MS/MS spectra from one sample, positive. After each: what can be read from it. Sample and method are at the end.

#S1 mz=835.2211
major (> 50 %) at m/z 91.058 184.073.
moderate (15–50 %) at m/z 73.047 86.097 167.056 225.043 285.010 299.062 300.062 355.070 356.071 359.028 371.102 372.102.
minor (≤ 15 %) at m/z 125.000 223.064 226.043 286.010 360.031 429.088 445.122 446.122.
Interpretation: Small ions: 86.097 C5H12N+. Retention 8.0 min.

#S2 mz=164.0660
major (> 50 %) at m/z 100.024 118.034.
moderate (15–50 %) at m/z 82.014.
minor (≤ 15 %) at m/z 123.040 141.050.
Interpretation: Reads as magnesium adduct ion (MgC6H10N3O+). Retention 1.4 min.

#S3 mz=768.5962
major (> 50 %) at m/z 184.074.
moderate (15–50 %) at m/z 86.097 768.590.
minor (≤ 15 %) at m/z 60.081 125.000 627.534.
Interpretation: Best ion formula, uncertain: C44H83NO7P+. This scan alone may not settle the call. Retention 8.3 min.
Peak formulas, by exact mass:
  60.081 C3H10N+
  86.097 C5H12N+
  125.000 C2H6O4P+
  184.074 C5H15NO4P+
  627.534 C41H71O4+
  768.590 C44H83NO7P+ precursor

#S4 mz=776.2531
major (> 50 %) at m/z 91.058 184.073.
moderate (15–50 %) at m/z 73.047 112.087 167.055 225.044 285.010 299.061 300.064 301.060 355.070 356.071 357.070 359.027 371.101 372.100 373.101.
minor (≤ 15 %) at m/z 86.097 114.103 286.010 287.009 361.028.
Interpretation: Likely siloxane background ion. Retention 8.0 min.

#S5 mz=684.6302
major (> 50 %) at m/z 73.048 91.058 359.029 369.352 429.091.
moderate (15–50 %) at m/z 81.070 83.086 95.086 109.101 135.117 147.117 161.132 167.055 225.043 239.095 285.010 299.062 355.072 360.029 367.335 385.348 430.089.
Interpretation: Likely siloxane background ion. Retention 8.2 min.

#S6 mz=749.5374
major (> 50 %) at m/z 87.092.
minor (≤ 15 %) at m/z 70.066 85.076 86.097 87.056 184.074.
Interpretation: Small ions: 87.092 C4H11N2+, 85.076 C4H9N2+, 70.066 C4H8N+. Retention 8.0 min.

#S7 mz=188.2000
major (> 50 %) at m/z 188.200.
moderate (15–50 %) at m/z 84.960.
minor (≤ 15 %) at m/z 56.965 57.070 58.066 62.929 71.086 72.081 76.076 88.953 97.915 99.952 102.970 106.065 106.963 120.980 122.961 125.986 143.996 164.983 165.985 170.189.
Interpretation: C11H26NO+; most likely C11H25NO as [M+H]+. No structure assigned. Retention 2.0 min.

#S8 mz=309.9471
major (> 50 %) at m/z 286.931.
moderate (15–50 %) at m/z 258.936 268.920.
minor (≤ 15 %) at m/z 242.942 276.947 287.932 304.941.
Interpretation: Likely inorganic or metal-containing ion. Retention 2.2 min.

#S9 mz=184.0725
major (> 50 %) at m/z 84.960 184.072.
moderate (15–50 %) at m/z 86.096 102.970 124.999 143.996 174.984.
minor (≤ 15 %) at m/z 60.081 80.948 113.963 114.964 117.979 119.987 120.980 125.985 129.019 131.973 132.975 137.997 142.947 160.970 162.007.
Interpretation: Best ion formula, uncertain: C5H15NO4P+. Possibly formed in the source. Retention 0.4 min.

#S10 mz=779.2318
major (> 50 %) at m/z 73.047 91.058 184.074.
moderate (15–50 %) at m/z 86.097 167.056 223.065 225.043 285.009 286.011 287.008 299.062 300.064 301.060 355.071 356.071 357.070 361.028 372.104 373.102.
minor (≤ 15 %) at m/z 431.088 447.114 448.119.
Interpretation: Small ions: 86.097 C5H12N+. Retention 7.3 min.

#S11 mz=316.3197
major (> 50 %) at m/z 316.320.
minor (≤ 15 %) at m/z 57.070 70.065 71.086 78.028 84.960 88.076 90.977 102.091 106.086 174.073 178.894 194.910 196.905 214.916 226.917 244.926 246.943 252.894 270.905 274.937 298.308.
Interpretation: Composition C19H42NO2+; not identified further. Retention 4.4 min.

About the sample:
This injection: run type: pooled QC; method: positive mode LC-MS, Q Exactive
Data set: Identification of a high-order synergistic combination of repurposed drugs to treat sunitinib-resistant renal cell carcinoma
Keywords: cancer cells
